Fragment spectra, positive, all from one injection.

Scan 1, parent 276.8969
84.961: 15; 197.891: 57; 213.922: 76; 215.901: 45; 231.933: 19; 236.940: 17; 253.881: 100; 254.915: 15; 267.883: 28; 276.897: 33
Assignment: Reads as inorganic or metal-containing ion. Confidence 0.80. Observed at 8.0 min.

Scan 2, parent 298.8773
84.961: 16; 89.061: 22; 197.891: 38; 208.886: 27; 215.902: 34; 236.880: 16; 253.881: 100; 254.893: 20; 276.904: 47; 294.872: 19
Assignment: Reads as inorganic or metal-containing ion. Confidence 0.80. Observed at 8.0 min.

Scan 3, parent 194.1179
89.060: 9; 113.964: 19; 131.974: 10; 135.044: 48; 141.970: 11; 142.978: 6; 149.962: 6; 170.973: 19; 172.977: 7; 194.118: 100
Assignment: Ion formula probably C11H16NO2+. Observed at 8.0 min.

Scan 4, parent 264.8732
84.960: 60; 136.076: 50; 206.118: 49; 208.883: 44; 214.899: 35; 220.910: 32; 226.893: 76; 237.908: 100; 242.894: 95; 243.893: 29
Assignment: Reads as inorganic or metal-containing ion. Confidence 0.80. Observed at 8.0 min.

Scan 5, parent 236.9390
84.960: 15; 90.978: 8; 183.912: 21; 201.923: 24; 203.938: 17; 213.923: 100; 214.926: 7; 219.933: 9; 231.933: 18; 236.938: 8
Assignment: Reads as inorganic or metal-containing ion. Confidence 0.80. Observed at 8.0 min.

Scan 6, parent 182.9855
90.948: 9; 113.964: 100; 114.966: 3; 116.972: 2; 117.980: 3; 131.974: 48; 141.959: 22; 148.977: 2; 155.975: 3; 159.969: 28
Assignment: Reads as inorganic or metal-containing ion. Confidence 0.80. Observed at 8.0 min.

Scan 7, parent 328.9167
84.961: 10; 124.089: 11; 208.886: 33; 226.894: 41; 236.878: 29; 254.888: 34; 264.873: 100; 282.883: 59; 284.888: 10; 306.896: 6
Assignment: Reads as inorganic or metal-containing ion. Confidence 0.80. Observed at 8.0 min.

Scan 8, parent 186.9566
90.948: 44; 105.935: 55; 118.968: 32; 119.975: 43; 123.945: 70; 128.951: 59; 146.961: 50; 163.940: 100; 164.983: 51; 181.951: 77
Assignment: Reads as inorganic or metal-containing ion. Confidence 0.80. Observed at 8.0 min.

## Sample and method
MS platform: Q Exactive
Study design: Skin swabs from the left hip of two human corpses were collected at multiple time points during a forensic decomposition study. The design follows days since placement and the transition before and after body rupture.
Sample metadata: run type: blank
Study: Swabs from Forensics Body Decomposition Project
